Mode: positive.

{"spectrumId": "S1", "precMz": 209.0790, "charge": "1+", "msms": [[55.018, 58, "C3H3O+ (loss of C6H11NaO3)"], [71.049, 106, "C4H7O+ (loss of C5H7NaO3)"], [81.070, 125, "C6H9+ (loss of C3H5NaO4)"], [93.070, 112, "C7H9+ (loss of C2H5NaO4)"], [95.049, 75, "C6H7O+ (loss of C3H7NaO3)"], [95.085, 79, "C7H11+ (loss of C2H3NaO4)"], [99.044, 163, "C5H7O2+ (loss of C4H7NaO2)"], [107.086, 149, "C8H11+ (loss of CH3NaO4)"], [109.065, 331, "C7H9O+ (loss of C2H5NaO3)"], [109.101, 79], [110.068, 55], [121.065, 99, "C8H9O+ (loss of CH5NaO3)"], [121.101, 94], [123.080, 210], [127.075, 166, "C7H11O2+ (loss of C2H3NaO2)"], [131.086, 76], [133.101, 113], [135.080, 110], [145.086, 111, "C7H13O3+ (loss of C2HNaO)"], [145.101, 75], [148.121, 48], [149.060, 162, "C9H9O2+ (loss of H5NaO2)"], [149.096, 135], [149.133, 56], [151.039, 62], [151.076, 352, "C9H11O2+ (loss of H3NaO2)"], [151.112, 156], [155.107, 151], [163.076, 85], [163.111, 58], [167.071, 57, "C9H11O3+ (loss of H3NaO)"], [173.081, 74, "C8H13O4+ (loss of CHNa)"], [177.055, 94], [191.070, 92], [191.107, 99], [209.079, 1000, "C9H14NaO4+ precursor"]]}
ID: Ion C9H14NaO4+, likely [M+Na]+ of C9H14O4; structure open. Another ion of the same compound would help confirm this. (p = 0.84). It comes off at 1.2 min.

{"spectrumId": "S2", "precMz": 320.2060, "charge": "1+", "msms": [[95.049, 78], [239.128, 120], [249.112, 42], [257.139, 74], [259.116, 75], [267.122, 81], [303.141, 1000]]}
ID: Best ion formula, uncertain: C15H30NO6+. Another ion of the same compound would help confirm this. Some main peaks are unassigned, so the spectrum may be mixed. It comes off at 1.2 min.

{"spectrumId": "S3", "precMz": 344.2293, "charge": "1+", "msms": [[87.044, 547, "C4H7O2+"], [105.034, 746, "C7H5O+"], [137.060, 89, "C8H9O2+"], [163.075, 1000, "C10H11O2+ (loss of C4H23NO6)"], [164.079, 124], [175.097, 196, "C8H15O4+ (loss of C6H19NO4)"], [181.049, 98]]}
ID: Likely heptaethylene glycol, OCCOCCOCCOCCOCCOCCOCCO (C14H30O8, [M+NH4]+). (p = 0.72). It comes off at 1.2 min.
Chance of each structure for C14H30O8 [M+NH4]+: 0.72 heptaethylene glycol, OCCOCCOCCOCCOCCOCCOCCO; 0.28 something else

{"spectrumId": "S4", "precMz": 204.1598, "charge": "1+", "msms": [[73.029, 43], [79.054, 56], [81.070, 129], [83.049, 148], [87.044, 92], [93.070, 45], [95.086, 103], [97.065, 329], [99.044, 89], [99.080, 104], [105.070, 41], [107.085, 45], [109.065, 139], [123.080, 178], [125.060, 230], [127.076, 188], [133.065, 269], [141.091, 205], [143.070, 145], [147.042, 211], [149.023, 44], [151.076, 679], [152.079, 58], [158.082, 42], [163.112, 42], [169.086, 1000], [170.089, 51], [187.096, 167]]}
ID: Best ion formula, uncertain: C10H22NO3+. Some main peaks are unassigned, so the spectrum may be mixed. It comes off at 1.2 min.

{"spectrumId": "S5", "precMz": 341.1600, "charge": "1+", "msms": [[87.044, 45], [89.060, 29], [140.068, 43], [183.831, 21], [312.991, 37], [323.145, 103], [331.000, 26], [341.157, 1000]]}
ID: Small ions: 89.060 C4H9O2+, 87.044 C4H7O2+. It comes off at 1.2 min.

{"spectrumId": "S6", "precMz": 218.1389, "charge": "1+", "msms": [[67.055, 79, "C5H7+ (loss of C5H13NO4)"], [71.049, 49, "C4H7O+ (loss of C6H13NO3)"], [73.029, 92, "C3H5O2+ (loss of C7H15NO2)"], [81.070, 106, "C6H9+ (loss of C4H11NO4)"], [83.049, 43, "C5H7O+ (loss of C5H13NO3)"], [85.065, 41, "C5H9O+ (loss of C5H11NO3)"], [87.044, 1000, "C4H7O2+ (loss of C6H13NO2)"], [93.070, 126, "C7H9+ (loss of C3H11NO4)"], [95.049, 205, "C6H7O+ (loss of C4H13NO3)"], [95.086, 114, "C7H11+ (loss of C3H9NO4)"], [97.065, 120, "C6H9O+ (loss of C4H11NO3)"], [99.044, 140, "C5H7O2+ (loss of C5H13NO2)"], [101.060, 40, "C5H9O2+ (loss of C5H11NO2)"], [107.086, 96, "C8H11+ (loss of C2H9NO4)"], [109.065, 70, "C7H9O+ (loss of C3H11NO3)"], [111.081, 104, "C7H11O+ (loss of C3H9NO3)"], [119.085, 131, "C9H11+ (loss of CH9NO4)"], [123.080, 243], [125.060, 98, "C7H9O2+ (loss of C3H11NO2)"], [135.080, 78], [137.060, 95, "C8H9O2+ (loss of C2H11NO2)"], [137.097, 98, "C9H13O+ (loss of CH7NO3)"], [139.076, 134, "C8H11O2+ (loss of C2H9NO2)"], [141.091, 152, "C8H13O2+ (loss of C2H7NO2)"], [147.080, 114, "C10H11O+ (loss of H9NO3)"], [153.091, 126, "C9H13O2+ (loss of CH7NO2)"], [154.095, 42], [157.050, 46], [158.081, 157, "C7H12NO3+ (loss of C3H8O)"], [165.091, 275, "C10H13O2+ (loss of 2 H2O + NH3)"], [181.086, 211], [182.090, 173], [183.102, 300, "C10H15O3+ (loss of H2O + NH3)"], [194.944, 166]]}
ID: Ion C10H20NO4+, likely [M+NH4]+ of C10H16O4; structure open. (p = 0.90). It comes off at 1.2 min.

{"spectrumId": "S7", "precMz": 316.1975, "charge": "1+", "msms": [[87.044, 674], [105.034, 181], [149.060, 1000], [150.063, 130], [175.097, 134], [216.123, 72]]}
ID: Small ions: 87.044 C4H7O2+. It comes off at 1.2 min.

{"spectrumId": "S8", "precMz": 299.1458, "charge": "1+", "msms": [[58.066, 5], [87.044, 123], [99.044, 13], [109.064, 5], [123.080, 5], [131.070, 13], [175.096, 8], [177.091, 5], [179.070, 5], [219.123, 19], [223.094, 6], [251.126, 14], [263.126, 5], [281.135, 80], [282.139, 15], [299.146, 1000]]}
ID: Neutral losses: H2O to 281.135. Small ions: 87.044 C4H7O2+. Candidate ion formulas, none certain: C10H23N2O8+ 0.15; C13H24NaO6+ 0.13. It comes off at 1.2 min.

{"spectrumId": "S9", "precMz": 213.1120, "charge": "1+", "msms": [[79.054, 47, "C6H7+ (loss of C5H10O4)"], [93.070, 61, "C7H9+ (loss of C4H8O4)"], [105.070, 95, "C8H9+ (loss of C3H8O4)"], [107.086, 386, "C8H11+ (loss of C3H6O4)"], [109.065, 116, "C7H9O+ (loss of C4H8O3)"], [121.101, 121], [123.081, 164], [131.086, 204, "C10H11+ (loss of CH6O4)"], [133.065, 51, "C9H9O+ (loss of C2H8O3)"], [133.101, 105], [135.080, 162], [149.096, 318], [151.076, 493, "C9H11O2+ (loss of C2H6O2)"], [152.079, 57], [153.091, 236, "C9H13O2+ (loss of C2H4O2)"], [159.081, 40, "C11H11O+ (loss of 3 H2O)"], [167.034, 60], [169.086, 1000, "C9H13O3+ (loss of C2H4O)"], [170.090, 103], [177.091, 351, "C11H13O2+ (loss of 2 H2O)"], [195.102, 758, "C11H15O3+ (loss of H2O)"], [196.105, 98], [213.110, 162, "C11H17O4+ precursor"]]}
ID: Composition C11H17O4+; not identified further. This scan alone may not settle the call. (p = 0.98). It comes off at 1.2 min.

{"spectrumId": "S10", "precMz": 271.1162, "charge": "1+", "msms": [[71.050, 57, "C4H7O+"], [81.070, 129, "C6H9+ (loss of C5H11NaO6)"], [85.065, 56, "C5H9O+ (loss of C6H11NaO5)"], [87.044, 675, "C4H7O2+ (loss of C7H13NaO4)"], [93.070, 75, "C7H9+ (loss of C4H11NaO6)"], [95.049, 235, "C6H7O+ (loss of C5H13NaO5)"], [95.086, 73, "C7H11+ (loss of C4H9NaO6)"], [97.065, 60, "C6H9O+ (loss of C5H11NaO5)"], [99.044, 262, "C5H7O2+ (loss of C6H13NaO4)"], [105.070, 55, "C8H9+ (loss of C3H11NaO6)"], [109.065, 238, "C7H9O+ (loss of C4H11NaO5)"], [113.060, 60, "C6H9O2+ (loss of C5H11NaO4)"], [123.044, 73, "C7H7O2+ (loss of C4H13NaO4)"], [123.080, 200], [125.060, 149, "C7H9O2+ (loss of C4H11NaO4)"], [139.039, 501, "C7H7O3+ (loss of C4H13NaO3)"], [149.097, 58], [151.039, 133, "C8H7O3+ (loss of C3H13NaO3)"], [151.075, 238, "C9H11O2+ (loss of C2H9NaO4)"], [153.091, 74, "C9H13O2+ (loss of C2H7NaO4)"], [165.090, 217, "C10H13O2+ (loss of CH7NaO4)"], [169.086, 58, "C9H13O3+ (loss of C2H7NaO3)"], [174.026, 65], [181.049, 87], [189.091, 66], [193.087, 129, "C11H13O3+ (loss of H7NaO3)"], [197.081, 59, "C10H13O4+ (loss of CH7NaO2)"], [202.144, 133], [207.101, 82], [213.113, 613, "C11H17O4+ (loss of H3NaO2)"], [219.123, 76, "C10H19O5+ (loss of CHNaO)"], [227.023, 59], [235.097, 75], [235.133, 119], [253.106, 78, "C11H18NaO5+ (loss of H2O)"], [271.115, 1000, "C11H20NaO6+ precursor"]]}
ID: Best ion formula, uncertain: C11H20NaO6+. Another ion of the same compound would help confirm this. (p = 0.88). It comes off at 1.3 min.

{"spectrumId": "S11", "precMz": 316.2143, "charge": "1+", "msms": [[84.081, 41, "C5H10N+"], [87.044, 925, "C4H7O2+"], [88.048, 43], [89.060, 48, "C4H9O2+"], [99.044, 45, "C5H7O2+"], [102.091, 48, "C5H12NO+"], [105.034, 164, "C7H5O+"], [131.070, 56, "C6H11O3+ (loss of C10H19NO2)"], [149.060, 1000, "C9H9O2+ (loss of C7H21NO3)"], [150.063, 142], [159.065, 168, "C7H11O4+ (loss of C9H19NO)"], [175.097, 203, "C8H15O4+ (loss of C8H15NO)"], [176.091, 166, "C7H14NO4+ (loss of C9H16O)"], [216.123, 626, "C10H18NO4+ (loss of C6H12O)"], [217.127, 87], [263.149, 49], [316.212, 658, "C16H30NO5+ precursor"]]}
ID: Ion C16H30NO5+, likely [M+H]+ of C16H29NO5; structure open. This scan alone may not settle the call. (p = 0.79). It comes off at 1.3 min.
Chance of each structure for C16H29NO5 [M+H]+: 0.35 COC(=O)CCC(=O)OCCN1C(C)(C)CC(O)CC1(C)C; 0.04 C=C(CC(=O)OC)OOCCN1C(C)(C)CC(O)CC1(C)C; 0.61 something else

{"spectrumId": "S12", "precMz": 485.3589, "charge": "1+", "msms": [[84.081, 74, "C5H10N+"], [102.091, 1000, "C5H12NO+"], [123.117, 75, "C9H15+"], [128.107, 79, "C7H14NO+"], [140.068, 93], [184.170, 543, "C11H22NO+"], [202.107, 85, "C9H16NO4+"], [225.110, 232], [283.151, 381], [284.156, 154], [302.196, 92, "C15H28NO5+ (loss of C11H21NO)"], [385.270, 70, "C20H37N2O5+ (loss of C6H12O)"], [485.358, 689, "C26H49N2O6+ precursor"]]}
ID: [M+H]+ of C26H48N2O6; a weak lead is CC1(C)CC(OC(=O)CCC(=O)OC2CC(C)(C)N(CCO)C(C)(C)C2)CC(C)(C)N1CCO or something close to it. (p = 0.52). It comes off at 1.3 min.
Chance of each structure for C26H48N2O6 [M+H]+: 0.39 CC1(C)CC(OC(=O)CCC(=O)OC2CC(C)(C)N(CCO)C(C)(C)C2)CC(C)(C)N1CCO; 0.06 CCON1C(C)(C)CC(OC(=O)CCC(=O)OC2CC(C)(C)N(OCC)C(C)(C)C2)CC1(C)C; 0.55 something else

{"spectrumId": "S13", "precMz": 311.1469, "charge": "1+", "msms": [[57.070, 9, "C4H9+"], [59.050, 16, "C3H7O+"], [69.034, 13, "C4H5O+"], [71.050, 34, "C4H7O+"], [73.029, 8, "C3H5O2+"], [79.086, 9], [81.070, 18, "C6H9+"], [83.049, 76, "C5H7O+"], [84.053, 9], [85.065, 11, "C5H9O+"], [87.044, 19, "C4H7O2+"], [89.059, 10, "C4H9O2+"], [95.049, 14, "C6H7O+"], [99.044, 18, "C5H7O2+"], [101.060, 11, "C5H9O2+"], [102.943, 9], [107.086, 10, "C8H11+"], [116.071, 18], [116.864, 8], [121.100, 12], [123.044, 15, "C7H7O2+ (loss of C7H17NaO4)"], [123.081, 14], [125.060, 16, "C7H9O2+ (loss of C7H15NaO4)"], [127.075, 10, "C7H11O2+ (loss of C7H13NaO4)"], [137.060, 14, "C8H9O2+ (loss of C6H15NaO4)"], [137.095, 12, "C9H13O+ (loss of C5H11NaO5)"], [139.039, 126, "C7H7O3+ (loss of C7H17NaO3)"], [148.112, 125], [155.107, 9, "C9H15O2+ (loss of C5H9NaO4)"], [161.097, 13, "C11H13O+ (loss of C3H11NaO5)"], [167.071, 11, "C9H11O3+ (loss of C5H13NaO3)"], [253.105, 13, "C11H18NaO5+ (loss of C3H6O)"], [267.120, 54, "C12H20NaO5+ (loss of C2H4O)"], [293.105, 12], [293.137, 46, "C14H22NaO5+ (loss of H2O)"], [311.145, 1000, "C14H24NaO6+ precursor"]]}
ID: Ion C14H24NaO6+, likely [M+Na]+ of C14H24O6; structure open. This scan alone may not settle the call. (p = 0.70). It comes off at 1.4 min.

{"spectrumId": "S14", "precMz": 213.1122, "charge": "1+", "msms": [[79.054, 64, "C6H7+ (loss of C5H10O4)"], [83.049, 66, "C5H7O+ (loss of C6H10O3)"], [85.029, 65, "C4H5O2+ (loss of C7H12O2)"], [85.065, 172, "C5H9O+ (loss of C6H8O3)"], [93.070, 218, "C7H9+ (loss of C4H8O4)"], [95.049, 192, "C6H7O+ (loss of C5H10O3)"], [95.086, 261, "C7H11+ (loss of C4H6O4)"], [99.044, 58, "C5H7O2+ (loss of C6H10O2)"], [101.023, 89, "C4H5O3+ (loss of C7H12O)"], [107.049, 487, "C7H7O+ (loss of C4H10O3)"], [107.086, 182, "C8H11+ (loss of C3H6O4)"], [109.065, 128, "C7H9O+ (loss of C4H8O3)"], [111.044, 74, "C6H7O2+ (loss of C5H10O2)"], [111.081, 71, "C7H11O+ (loss of C4H6O3)"], [121.101, 56], [123.044, 114, "C7H7O2+ (loss of C4H10O2)"], [125.060, 66, "C7H9O2+ (loss of C4H8O2)"], [125.096, 115], [129.055, 154, "C6H9O3+ (loss of C5H8O)"], [131.086, 60, "C10H11+ (loss of CH6O4)"], [135.044, 188, "C8H7O2+ (loss of C3H10O2)"], [135.081, 588], [136.084, 59], [140.047, 755, "C7H8O3+•"], [141.050, 65], [149.096, 169], [153.091, 376, "C9H13O2+ (loss of C2H4O2)"], [155.070, 1000, "C8H11O3+ (loss of C3H6O)"], [156.074, 108], [163.039, 760], [164.043, 89], [167.071, 204, "C9H11O3+ (loss of C2H6O)"], [167.107, 149, "C10H15O2+ (loss of CH2O2)"], [177.091, 129, "C11H13O2+ (loss of 2 H2O)"], [195.065, 96], [195.102, 242, "C11H15O3+ (loss of H2O)"]]}
ID: Ion C11H17O4+, likely [M+H]+ of C11H16O4; structure open. This scan alone may not settle the call. (p = 0.91). It comes off at 1.5 min.

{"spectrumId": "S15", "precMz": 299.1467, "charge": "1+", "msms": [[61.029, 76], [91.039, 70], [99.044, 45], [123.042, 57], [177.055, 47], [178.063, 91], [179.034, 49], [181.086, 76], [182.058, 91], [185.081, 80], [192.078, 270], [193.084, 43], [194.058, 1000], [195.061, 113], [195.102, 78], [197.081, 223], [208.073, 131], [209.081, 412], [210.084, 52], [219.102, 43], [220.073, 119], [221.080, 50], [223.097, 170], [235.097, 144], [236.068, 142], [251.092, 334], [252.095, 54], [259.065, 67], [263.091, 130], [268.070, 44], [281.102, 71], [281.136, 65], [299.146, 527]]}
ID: Composition C13H24NaO6+; not identified further. This scan alone may not settle the call. It comes off at 1.6 min.

{"spectrumId": "S16", "precMz": 297.1300, "charge": "1+", "msms": [[58.066, 26], [69.034, 22, "C4H5O+"], [71.049, 30, "C4H7O+"], [81.070, 24, "C6H9+"], [89.060, 20, "C4H9O2+"], [93.070, 23, "C7H9+"], [95.049, 44, "C6H7O+"], [95.085, 24, "C7H11+"], [97.065, 18, "C6H9O+"], [99.044, 51, "C5H7O2+ (loss of C8H15NaO4)"], [107.086, 22, "C8H11+ (loss of C5H11NaO6)"], [109.065, 47, "C7H9O+ (loss of C6H13NaO5)"], [111.044, 18, "C6H7O2+ (loss of C7H15NaO4)"], [111.081, 26, "C7H11O+ (loss of C6H11NaO5)"], [113.060, 17, "C6H9O2+ (loss of C7H13NaO4)"], [123.042, 21, "C5H8NaO2+ (loss of C8H14O4)"], [123.081, 33], [125.060, 24, "C7H9O2+ (loss of C6H13NaO4)"], [127.075, 22, "C7H11O2+ (loss of C6H11NaO4)"], [135.081, 23], [137.060, 21, "C8H9O2+ (loss of C5H13NaO4)"], [140.144, 38], [149.096, 18], [151.039, 19, "C8H7O3+ (loss of C5H15NaO3)"], [151.076, 18, "C9H11O2+ (loss of C4H11NaO4)"], [153.091, 19, "C9H13O2+ (loss of C4H9NaO4)"], [155.032, 169, "C5H8NaO4+ (loss of C8H14O2)"], [165.089, 79, "C8H14NaO2+ (loss of C5H8O4)"], [181.050, 32], [181.085, 43, "C8H14NaO3+ (loss of C5H8O3)"], [219.102, 22, "C13H15O3+ (loss of H7NaO3)"], [237.111, 19, "C11H18NaO4+ (loss of C2H4O2)"], [239.090, 31, "C10H16NaO5+ (loss of C3H6O)"], [279.121, 46, "C13H20NaO5+ (loss of H2O)"], [285.081, 32], [297.130, 1000, "C13H22NaO6+ precursor"]]}
ID: Ion C13H22NaO6+, likely [M+Na]+ of C13H22O6; structure open. (p = 0.85). It comes off at 1.7 min.

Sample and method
Organism: Homo sapiens
MS platform: Q Exactive
Study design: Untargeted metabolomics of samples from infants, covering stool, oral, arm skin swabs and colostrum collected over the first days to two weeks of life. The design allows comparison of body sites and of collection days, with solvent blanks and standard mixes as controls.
Extract: ethanol-water (9:1)
Material: colostrum
Time: day 3
Method: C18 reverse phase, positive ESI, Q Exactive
